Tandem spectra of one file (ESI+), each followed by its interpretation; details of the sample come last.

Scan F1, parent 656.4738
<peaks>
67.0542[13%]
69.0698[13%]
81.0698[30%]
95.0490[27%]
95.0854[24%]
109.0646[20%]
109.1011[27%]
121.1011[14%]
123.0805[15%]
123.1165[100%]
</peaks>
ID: Likely formula C36H62O9 ([M+NH4]+, ion C36H66NO9+). RT 448 s. CE 32.
Peak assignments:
  m/z 109.1011 C8H13+
  m/z 109.0646 C7H9O+
  m/z 95.0854 C7H11+
  m/z 95.0490 C6H7O+
  m/z 81.0698 C6H9+
  m/z 69.0698 C5H9+
  m/z 67.0542 C5H7+

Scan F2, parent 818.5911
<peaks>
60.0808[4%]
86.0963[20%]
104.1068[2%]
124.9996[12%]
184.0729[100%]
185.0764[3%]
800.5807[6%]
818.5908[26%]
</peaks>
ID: Tentatively the lipid PC 36:2;O2 (C44H84NO10P, [M+H]+). RT 446 s. CE 32.
Peak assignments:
  m/z 818.5908 C44H85NO10P+ precursor
  m/z 800.5807 C44H83NO9P+
  m/z 184.0729 C5H15NO4P+
  m/z 124.9996 C2H6O4P+
  m/z 86.0963 C5H12N+
  m/z 60.0808 C3H10N+

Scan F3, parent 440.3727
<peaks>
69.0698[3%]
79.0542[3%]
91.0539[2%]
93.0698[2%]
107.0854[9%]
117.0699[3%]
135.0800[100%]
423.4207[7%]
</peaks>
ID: Tentative composition C26H50NO4+. RT 445 s. CE 32.
Peak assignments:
  m/z 135.0800 C9H11O+
  m/z 107.0854 C8H11+

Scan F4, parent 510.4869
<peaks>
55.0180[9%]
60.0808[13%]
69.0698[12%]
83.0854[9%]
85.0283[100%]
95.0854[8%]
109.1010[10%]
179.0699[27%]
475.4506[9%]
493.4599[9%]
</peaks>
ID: Tentative composition C32H64NO3+. This scan alone may not settle the call. The spectrum may be mixed. RT 443 s. CE 32.
Peak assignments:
  m/z 493.4599 C32H61O3+
  m/z 475.4506 C32H59O2+
  m/z 109.1010 C8H13+
  m/z 95.0854 C7H11+
  m/z 85.0283 C4H5O2+
  m/z 83.0854 C6H11+
  m/z 69.0698 C5H9+
  m/z 55.0180 C3H3O+

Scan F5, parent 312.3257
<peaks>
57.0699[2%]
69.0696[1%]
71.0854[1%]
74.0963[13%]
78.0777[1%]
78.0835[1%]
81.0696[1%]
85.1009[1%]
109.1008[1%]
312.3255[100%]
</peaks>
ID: Tentatively N,N-diethylhexadecanamide, CCCCCCCCCCCCCCCC(=O)N(CC)CC or a related isomer (C20H41NO, [M+H]+). Likely class: Fatty Acyls. RT 446 s. CE 32.
Chance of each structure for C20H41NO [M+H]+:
  N,N-diethylhexadecanamide, CCCCCCCCCCCCCCCC(=O)N(CC)CC: 68%
  other: 32%
Peak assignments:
  m/z 312.3255 C20H42NO+ precursor
  m/z 109.1008 C8H13+
  m/z 85.1009 C6H13+
  m/z 81.0696 C6H9+
  m/z 74.0963 C4H12N+
  m/z 71.0854 C5H11+
  m/z 69.0696 C5H9+
  m/z 57.0699 C4H9+

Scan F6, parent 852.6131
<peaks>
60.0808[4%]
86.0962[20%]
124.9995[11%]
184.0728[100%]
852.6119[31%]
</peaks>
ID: Likely the lipid PC 40:5;O (C48H86NO9P, [M+H]+). RT 447 s. CE 32.
Peak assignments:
  m/z 852.6119 C48H87NO9P+ precursor
  m/z 184.0728 C5H15NO4P+
  m/z 124.9995 C2H6O4P+
  m/z 86.0962 C5H12N+

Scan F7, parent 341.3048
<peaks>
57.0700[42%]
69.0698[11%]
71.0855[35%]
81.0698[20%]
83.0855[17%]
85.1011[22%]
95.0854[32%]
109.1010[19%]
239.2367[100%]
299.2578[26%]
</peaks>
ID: Neutral losses: C3H6 to 299.2578. Formula candidates: C21H41O3+ (score 0.84, explains 100%). Assuming C21H41O3+: fragment formulas: 299.2578 C18H35O3+, 239.2367 C16H31O+, 109.1010 C8H13+, 95.0854 C7H11+, 85.1011 C6H13+, 83.0855 C6H11+, 81.0698 C6H9+, 71.0855 C5H11+, 69.0698 C5H9+, 57.0700 C4H9+. RT 448 s. CE 32.

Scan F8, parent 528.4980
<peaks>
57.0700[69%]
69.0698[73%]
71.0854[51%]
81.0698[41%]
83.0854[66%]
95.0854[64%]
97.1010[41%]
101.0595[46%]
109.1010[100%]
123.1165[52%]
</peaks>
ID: Tentative composition C32H66NO4+. Another ion of the same compound would help confirm this. RT 443 s. CE 32.
Peak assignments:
  m/z 109.1010 C8H13+
  m/z 101.0595 C5H9O2+
  m/z 97.1010 C7H13+
  m/z 95.0854 C7H11+
  m/z 83.0854 C6H11+
  m/z 81.0698 C6H9+
  m/z 71.0854 C5H11+
  m/z 69.0698 C5H9+
  m/z 57.0700 C4H9+

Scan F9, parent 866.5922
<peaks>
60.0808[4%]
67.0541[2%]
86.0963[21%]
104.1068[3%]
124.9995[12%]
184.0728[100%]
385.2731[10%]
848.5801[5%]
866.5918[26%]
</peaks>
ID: Tentatively the lipid PC 40:6;O2 (C48H84NO10P, [M+H]+). RT 449 s. CE 32.
Peak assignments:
  m/z 866.5918 C48H85NO10P+ precursor
  m/z 848.5801 C48H83NO9P+
  m/z 184.0728 C5H15NO4P+
  m/z 124.9995 C2H6O4P+
  m/z 86.0963 C5H12N+
  m/z 60.0808 C3H10N+

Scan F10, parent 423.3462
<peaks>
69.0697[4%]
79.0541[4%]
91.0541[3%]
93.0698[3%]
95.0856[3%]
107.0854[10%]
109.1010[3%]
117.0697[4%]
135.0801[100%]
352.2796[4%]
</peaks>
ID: Tentative composition C26H47O4+. RT 447 s. CE 32.
Peak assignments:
  m/z 135.0801 C9H11O+
  m/z 107.0854 C8H11+
  m/z 69.0697 C5H9+

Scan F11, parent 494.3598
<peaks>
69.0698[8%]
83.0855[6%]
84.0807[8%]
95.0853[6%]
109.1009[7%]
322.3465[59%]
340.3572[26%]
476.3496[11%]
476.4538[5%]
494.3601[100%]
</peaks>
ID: Likely formula C25H52NO6P ([M+H]+, ion C25H53NO6P+). This scan alone may not settle the call. RT 445 s. CE 32.
Peak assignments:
  m/z 494.3601 C25H53NO6P+ precursor
  m/z 476.3496 C25H51NO5P+
  m/z 340.3572 C22H46NO+
  m/z 322.3465 C22H44N+
  m/z 109.1009 C8H13+
  m/z 95.0853 C7H11+
  m/z 84.0807 C5H10N+
  m/z 83.0855 C6H11+
  m/z 69.0698 C5H9+

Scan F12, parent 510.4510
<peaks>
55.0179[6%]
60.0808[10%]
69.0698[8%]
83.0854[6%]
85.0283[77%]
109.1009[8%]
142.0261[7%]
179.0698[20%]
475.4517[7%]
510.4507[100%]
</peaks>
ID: Tentative composition C31H60NO4+. Likely class: Fatty Acyls. The spectrum may be mixed. RT 444 s. CE 32.
Peak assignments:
  m/z 510.4507 C31H60NO4+ precursor
  m/z 179.0698 C10H11O3+
  m/z 109.1009 C8H13+
  m/z 85.0283 C4H5O2+
  m/z 83.0854 C6H11+
  m/z 69.0698 C5H9+
  m/z 60.0808 C3H10N+
  m/z 55.0179 C3H3O+

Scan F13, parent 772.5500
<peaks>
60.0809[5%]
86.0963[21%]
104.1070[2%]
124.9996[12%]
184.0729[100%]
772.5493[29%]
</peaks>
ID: Likely the lipid PC 34:3;O (C42H78NO9P, [M+H]+). RT 446 s. CE 32.
Peak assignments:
  m/z 772.5493 C42H79NO9P+ precursor
  m/z 184.0729 C5H15NO4P+
  m/z 124.9996 C2H6O4P+
  m/z 86.0963 C5H12N+
  m/z 60.0809 C3H10N+

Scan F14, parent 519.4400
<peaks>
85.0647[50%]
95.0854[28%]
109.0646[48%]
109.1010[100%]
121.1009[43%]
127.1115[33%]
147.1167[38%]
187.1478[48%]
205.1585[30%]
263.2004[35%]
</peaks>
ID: Tentative composition C33H59O4+. RT 445 s. CE 32.
Peak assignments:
  m/z 263.2004 C17H27O2+
  m/z 205.1585 C14H21O+
  m/z 187.1478 C14H19+
  m/z 147.1167 C11H15+
  m/z 127.1115 C8H15O+
  m/z 109.1010 C8H13+
  m/z 109.0646 C7H9O+
  m/z 95.0854 C7H11+
  m/z 85.0647 C5H9O+

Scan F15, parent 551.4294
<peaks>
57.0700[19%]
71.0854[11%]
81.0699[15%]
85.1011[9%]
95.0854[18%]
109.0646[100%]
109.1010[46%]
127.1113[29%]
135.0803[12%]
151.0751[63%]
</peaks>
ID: Tentative composition C31H60NaO6+. This spectrum alone may not be enough to confirm it. RT 447 s. CE 32.
Peak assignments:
  m/z 151.0751 C9H11O2+
  m/z 135.0803 C9H11O+
  m/z 127.1113 C8H15O+
  m/z 109.1010 C8H13+
  m/z 109.0646 C7H9O+
  m/z 95.0854 C7H11+
  m/z 85.1011 C6H13+
  m/z 81.0699 C6H9+
  m/z 71.0854 C5H11+
  m/z 57.0700 C4H9+

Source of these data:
Species: Mus musculus
Mass spectrometer: Thermo Q Exactive HF hybrid Orbitrap
This injection: material: liver; medium: standard chow diet
Dataset: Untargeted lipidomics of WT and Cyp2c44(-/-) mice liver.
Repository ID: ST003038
